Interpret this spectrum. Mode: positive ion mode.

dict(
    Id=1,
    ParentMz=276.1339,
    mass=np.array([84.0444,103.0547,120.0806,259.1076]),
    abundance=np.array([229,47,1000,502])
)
Composition C14H18N3O3+; not identified further. A better scan would help confirm this. Observed at 1.5 min.
Peaks:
84.0444 = C4H6NO+
103.0547 = C8H7+
120.0806 = C8H10N+
259.1076 = C14H15N2O3+ (NH3 lost)
Ranked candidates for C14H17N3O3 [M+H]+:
Cyclo(S-Phe-S-Gln), NC(=O)CCC1NC(=O)C(Cc2ccccc2)NC1=O 30%
none of these 70%

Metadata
Organism: Burkholderia cenocepacia
Acquired on: impact II
Treatment: vehicle (DMSO)
Strain: K56-2
Time: 48 h
Medium: LB
Extract: C18 solid-phase extraction
Project: Burkholderia trimethoprim SCFM2vsLB
